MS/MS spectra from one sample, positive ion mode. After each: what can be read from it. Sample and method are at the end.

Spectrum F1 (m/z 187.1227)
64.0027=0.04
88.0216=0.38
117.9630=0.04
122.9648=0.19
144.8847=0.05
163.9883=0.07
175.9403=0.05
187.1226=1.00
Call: Ion formula probably C12H15N2+. A better scan would help confirm this. RT 439 s.

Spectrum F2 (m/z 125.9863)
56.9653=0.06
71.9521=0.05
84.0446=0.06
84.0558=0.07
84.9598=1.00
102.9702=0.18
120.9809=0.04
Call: Likely calcium adduct ion: CaC3H4NO2+. Estimated probability 0.65. RT 433 s.

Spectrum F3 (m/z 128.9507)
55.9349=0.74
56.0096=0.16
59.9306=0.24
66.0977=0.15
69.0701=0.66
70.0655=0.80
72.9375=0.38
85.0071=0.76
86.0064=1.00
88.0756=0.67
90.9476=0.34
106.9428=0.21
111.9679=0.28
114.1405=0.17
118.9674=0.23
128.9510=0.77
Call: Likely iron adduct ion: FeC2H3NO2+. A better scan would help confirm this. Estimated probability 0.95. RT 439 s.

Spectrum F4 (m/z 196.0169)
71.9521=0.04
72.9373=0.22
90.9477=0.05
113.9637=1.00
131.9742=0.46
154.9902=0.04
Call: Reads as inorganic or metal-containing ion. Estimated probability 0.80. RT 445 s.

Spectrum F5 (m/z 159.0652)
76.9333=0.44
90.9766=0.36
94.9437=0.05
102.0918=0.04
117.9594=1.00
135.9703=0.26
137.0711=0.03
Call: Reads as inorganic or metal-containing ion. Estimated probability 0.80. RT 436 s.

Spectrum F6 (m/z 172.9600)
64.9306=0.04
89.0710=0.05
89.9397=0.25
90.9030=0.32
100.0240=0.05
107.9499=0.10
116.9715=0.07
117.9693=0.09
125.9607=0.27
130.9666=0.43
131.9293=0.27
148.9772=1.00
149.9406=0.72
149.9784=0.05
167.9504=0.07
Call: Reads as inorganic or metal-containing ion. Estimated probability 0.80. RT 440 s.

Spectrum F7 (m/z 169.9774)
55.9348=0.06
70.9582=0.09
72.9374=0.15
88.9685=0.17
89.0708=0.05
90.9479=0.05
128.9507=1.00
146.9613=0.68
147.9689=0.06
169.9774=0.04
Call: Reads as inorganic or metal-containing ion. Estimated probability 0.80. RT 445 s.

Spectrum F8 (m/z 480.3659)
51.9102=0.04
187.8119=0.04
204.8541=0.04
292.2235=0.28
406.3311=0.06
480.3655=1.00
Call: Ion formula probably C26H51NNaO5+. Estimated probability 0.72. RT 442 s.
Peak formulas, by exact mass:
  m/z 292.2235 C16H31NNaO2+
  m/z 406.3311 C25H44NO3+
  m/z 480.3655 C26H51NNaO5+ (precursor)

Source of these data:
Instrument: Q Exactive
Run type: blank
Method: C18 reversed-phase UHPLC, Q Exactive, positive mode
Title: SEED - Rat Cecum
MassIVE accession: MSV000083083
